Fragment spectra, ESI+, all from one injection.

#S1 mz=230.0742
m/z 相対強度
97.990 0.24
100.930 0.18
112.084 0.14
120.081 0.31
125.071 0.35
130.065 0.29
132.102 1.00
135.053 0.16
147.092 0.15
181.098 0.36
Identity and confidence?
No confident match or formula. Retention 4.5 min.

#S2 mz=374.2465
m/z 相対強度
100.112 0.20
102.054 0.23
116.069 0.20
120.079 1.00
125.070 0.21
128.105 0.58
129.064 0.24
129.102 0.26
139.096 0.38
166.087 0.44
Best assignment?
Fragments with one fitting formula: 116.069 C5H10NO2+, 102.054 C4H8NO2+, 100.112 C6H14N+. Retention 4.6 min.

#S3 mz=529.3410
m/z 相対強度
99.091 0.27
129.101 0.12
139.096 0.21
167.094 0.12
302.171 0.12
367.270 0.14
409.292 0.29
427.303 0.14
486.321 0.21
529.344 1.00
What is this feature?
Fragments with one fitting formula: 99.091 C5H11N2+. Retention 4.7 min.

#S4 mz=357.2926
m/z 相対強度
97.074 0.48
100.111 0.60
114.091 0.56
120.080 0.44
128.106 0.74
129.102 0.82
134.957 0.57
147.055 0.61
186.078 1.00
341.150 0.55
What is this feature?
Fragments with one fitting formula: 100.111 C6H14N+. Retention 4.7 min.

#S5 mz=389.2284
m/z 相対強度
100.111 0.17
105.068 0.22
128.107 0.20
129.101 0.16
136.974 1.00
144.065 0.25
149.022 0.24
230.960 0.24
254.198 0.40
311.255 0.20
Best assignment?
Fragments with one fitting formula: 100.111 C6H14N+. Retention 4.7 min.

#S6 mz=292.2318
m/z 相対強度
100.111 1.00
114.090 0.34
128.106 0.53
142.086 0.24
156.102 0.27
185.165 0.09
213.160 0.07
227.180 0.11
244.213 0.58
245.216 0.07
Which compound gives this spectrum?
Fragments with one fitting formula: 100.111 C6H14N+. Retention 4.8 min.

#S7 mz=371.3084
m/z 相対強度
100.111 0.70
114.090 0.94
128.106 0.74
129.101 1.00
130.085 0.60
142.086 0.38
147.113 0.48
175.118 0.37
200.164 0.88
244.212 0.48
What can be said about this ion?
Fragments with one fitting formula: 100.111 C6H14N+. Retention 4.8 min.

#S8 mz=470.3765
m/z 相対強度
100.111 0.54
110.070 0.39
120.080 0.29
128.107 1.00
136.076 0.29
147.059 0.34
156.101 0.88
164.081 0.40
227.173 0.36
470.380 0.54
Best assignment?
Fragments with one fitting formula: 100.111 C6H14N+. Retention 4.8 min.

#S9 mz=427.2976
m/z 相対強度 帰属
99.091 1.00 C5H11N2+
100.075 0.38 C5H10NO+
128.106 0.53 C7H14NO+
141.113 0.20 C6H13N4+
142.097 0.30 C6H12N3O+
182.049 0.39
266.106 0.50
367.269 0.25 C19H35N4O3+
409.292 0.67 C20H37N6O3+
427.302 0.99 C20H39N6O4+ (precursor)
Annotation?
[M+H]+ of C20H38N6O4; probably leupeptin, CC(=O)NC(CC(C)C)C(=O)NC(CC(C)C)C(=O)NC(C=O)CCCNC(=N)N or a near isomer. Class: Carboxylic acids and derivatives. Retention 4.9 min.
Ranked candidates for C20H38N6O4 [M+H]+: leupeptin, CC(=O)NC(CC(C)C)C(=O)NC(CC(C)C)C(=O)NC(C=O)CCCNC(=N)N (23%) | Acetyl-leucyl-isoleucyl-argininal, CCC(C)C(NC(=O)C(CC(C)C)NC(C)=O)C(=O)NC(C=O)CCCNC(=N)N (3%) | other (74%)

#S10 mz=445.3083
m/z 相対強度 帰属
99.090 0.49 C5H11N2+
100.075 0.15 C5H10NO+
128.106 0.19 C7H14NO+
141.113 0.11 C6H13N4+
142.097 0.15 C6H12N3O+
367.270 0.17 C19H35N4O3+
409.292 0.47 C20H37N6O3+
427.302 1.00 C20H39N6O4+
428.305 0.20
445.313 0.16 C20H41N6O5+ (precursor)
What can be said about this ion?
Ion formula probably C20H41N6O5+. Another ion of the same compound would help confirm this. Retention 4.9 min.

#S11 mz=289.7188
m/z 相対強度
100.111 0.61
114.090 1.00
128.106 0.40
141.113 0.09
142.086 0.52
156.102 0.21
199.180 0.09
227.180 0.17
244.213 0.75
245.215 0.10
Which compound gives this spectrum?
No annotation. Retention 4.9 min.

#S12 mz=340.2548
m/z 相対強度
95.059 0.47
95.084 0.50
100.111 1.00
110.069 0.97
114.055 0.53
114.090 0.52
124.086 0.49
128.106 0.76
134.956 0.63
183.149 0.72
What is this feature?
Fragments with one fitting formula: 114.055 C5H8NO2+, 100.111 C6H14N+. Retention 4.9 min.

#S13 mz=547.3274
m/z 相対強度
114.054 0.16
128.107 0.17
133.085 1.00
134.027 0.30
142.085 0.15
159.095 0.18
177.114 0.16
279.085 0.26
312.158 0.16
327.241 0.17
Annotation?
Ion formula probably C24H51O13+. A better scan would help confirm this. Some main peaks are unassigned, so the spectrum may be mixed. Retention 5.0 min.

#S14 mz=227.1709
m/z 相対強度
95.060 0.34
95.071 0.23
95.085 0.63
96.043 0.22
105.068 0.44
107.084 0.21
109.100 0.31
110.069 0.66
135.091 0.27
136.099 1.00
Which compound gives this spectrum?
Unassigned. Retention 5.0 min.

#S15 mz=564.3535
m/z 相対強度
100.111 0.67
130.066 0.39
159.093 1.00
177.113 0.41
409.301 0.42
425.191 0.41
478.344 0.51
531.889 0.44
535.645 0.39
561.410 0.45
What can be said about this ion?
The ion is C24H54NO13+. A better scan would help confirm this. Retention 5.0 min.

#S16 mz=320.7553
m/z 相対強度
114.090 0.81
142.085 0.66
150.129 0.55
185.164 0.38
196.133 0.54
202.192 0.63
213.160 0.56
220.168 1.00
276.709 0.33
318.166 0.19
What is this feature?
Not annotated. Retention 5.1 min.

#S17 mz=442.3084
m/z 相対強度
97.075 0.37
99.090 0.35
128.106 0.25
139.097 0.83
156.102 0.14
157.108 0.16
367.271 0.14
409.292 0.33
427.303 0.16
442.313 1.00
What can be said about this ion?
Fragments with one fitting formula: 99.090 C5H11N2+. Retention 5.1 min.

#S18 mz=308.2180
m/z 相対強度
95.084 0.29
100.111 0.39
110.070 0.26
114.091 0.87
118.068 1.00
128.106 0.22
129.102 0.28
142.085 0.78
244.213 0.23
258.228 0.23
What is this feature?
Fragments with one fitting formula: 100.111 C6H14N+. Retention 5.1 min.

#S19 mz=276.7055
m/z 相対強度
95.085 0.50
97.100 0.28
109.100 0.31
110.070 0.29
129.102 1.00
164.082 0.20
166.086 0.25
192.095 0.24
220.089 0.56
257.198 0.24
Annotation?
Unknown. Retention 5.1 min.

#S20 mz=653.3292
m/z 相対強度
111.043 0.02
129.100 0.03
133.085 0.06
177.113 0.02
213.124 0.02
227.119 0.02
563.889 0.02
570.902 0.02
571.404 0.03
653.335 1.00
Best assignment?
Not annotated. Retention 5.1 min.

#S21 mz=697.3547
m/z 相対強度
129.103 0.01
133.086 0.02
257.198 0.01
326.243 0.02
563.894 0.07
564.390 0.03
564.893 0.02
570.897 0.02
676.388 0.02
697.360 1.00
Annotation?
No confident match or formula. Retention 5.2 min.

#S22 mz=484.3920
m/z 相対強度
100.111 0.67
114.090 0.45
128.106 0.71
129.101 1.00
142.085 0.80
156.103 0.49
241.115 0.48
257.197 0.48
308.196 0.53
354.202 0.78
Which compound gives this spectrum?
Fragments with one fitting formula: 156.103 C8H14NO2+, 100.111 C6H14N+. Retention 5.2 min.

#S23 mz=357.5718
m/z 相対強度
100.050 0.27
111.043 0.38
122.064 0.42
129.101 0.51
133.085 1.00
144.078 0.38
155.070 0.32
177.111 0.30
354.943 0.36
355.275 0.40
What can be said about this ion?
Unknown. Retention 5.2 min.

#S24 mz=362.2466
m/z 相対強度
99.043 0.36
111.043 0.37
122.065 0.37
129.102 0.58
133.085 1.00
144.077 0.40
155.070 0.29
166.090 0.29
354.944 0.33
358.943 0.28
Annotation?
No confident match or formula. Retention 5.2 min.

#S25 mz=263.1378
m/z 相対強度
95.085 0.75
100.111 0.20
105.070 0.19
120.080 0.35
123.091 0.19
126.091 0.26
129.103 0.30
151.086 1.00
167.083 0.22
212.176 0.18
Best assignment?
Ranked ion formulas (unconfirmed): C14H19N2O3+, score 0.51; C11H23N2O3S+, score 0.13. If C14H19N2O3+: peaks explained: 167.083 C13H11+, 151.086 C8H11N2O+, 126.091 C7H12NO+, 123.091 C7H11N2+, 120.080 C8H10N+, 105.070 C8H9+, 100.111 C6H14N+, 95.085 C7H11+. Retention 5.3 min.

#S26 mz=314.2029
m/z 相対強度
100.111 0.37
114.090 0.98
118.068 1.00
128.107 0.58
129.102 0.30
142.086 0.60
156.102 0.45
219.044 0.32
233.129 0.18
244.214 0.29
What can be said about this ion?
Fragments with one fitting formula: 100.111 C6H14N+. Retention 5.3 min.

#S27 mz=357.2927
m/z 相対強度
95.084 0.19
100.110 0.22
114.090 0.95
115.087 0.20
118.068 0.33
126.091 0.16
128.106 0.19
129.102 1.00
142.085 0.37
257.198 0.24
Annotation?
Fragments with one fitting formula: 115.087 C5H11N2O+, 100.110 C6H14N+. Retention 5.3 min.

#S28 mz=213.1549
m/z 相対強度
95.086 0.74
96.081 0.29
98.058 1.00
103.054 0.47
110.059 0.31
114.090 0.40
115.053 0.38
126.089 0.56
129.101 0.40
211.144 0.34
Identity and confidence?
Not annotated. Retention 5.4 min.

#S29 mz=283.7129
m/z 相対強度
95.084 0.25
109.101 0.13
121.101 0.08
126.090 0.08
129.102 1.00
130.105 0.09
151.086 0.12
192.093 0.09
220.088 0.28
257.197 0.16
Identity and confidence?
No annotation. Retention 5.4 min.

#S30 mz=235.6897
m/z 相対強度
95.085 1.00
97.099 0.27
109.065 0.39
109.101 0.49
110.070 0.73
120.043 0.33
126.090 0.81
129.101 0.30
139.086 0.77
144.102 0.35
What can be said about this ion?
Unknown. Retention 5.4 min.

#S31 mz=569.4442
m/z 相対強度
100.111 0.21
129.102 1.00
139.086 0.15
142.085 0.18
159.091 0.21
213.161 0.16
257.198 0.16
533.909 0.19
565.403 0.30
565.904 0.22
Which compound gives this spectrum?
Fragments with one fitting formula: 100.111 C6H14N+. Retention 5.4 min.

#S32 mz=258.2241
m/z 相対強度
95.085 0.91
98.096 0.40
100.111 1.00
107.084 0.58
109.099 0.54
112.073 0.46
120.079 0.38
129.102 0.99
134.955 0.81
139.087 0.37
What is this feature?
Fragments with one fitting formula: 100.111 C6H14N+, 98.096 C6H12N+. Retention 5.4 min.

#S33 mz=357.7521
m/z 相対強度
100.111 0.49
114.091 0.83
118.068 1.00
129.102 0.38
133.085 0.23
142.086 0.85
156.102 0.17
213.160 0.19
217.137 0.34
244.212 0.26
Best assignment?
Fragments with one fitting formula: 100.111 C6H14N+. Retention 5.4 min.

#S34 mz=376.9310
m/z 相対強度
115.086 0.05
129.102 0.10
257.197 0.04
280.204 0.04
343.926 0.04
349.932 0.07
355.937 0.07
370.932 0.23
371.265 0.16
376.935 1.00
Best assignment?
Fragments with one fitting formula: 115.086 C5H11N2O+. Retention 5.5 min.

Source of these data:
Source: Photorhabdus or Xenorhabdus
Acquired on: impact
Preparation in this study: Bacterial cultures grown in two media, extracted with methanol, analysed by LC-MS/MS on a Bruker impact qTOF.
Method: Bruker impact qTOF LC-MS/MS
Extract: methanol
Material: bacterial culture extract
Data set: PhotoXeno Thai screen
Repository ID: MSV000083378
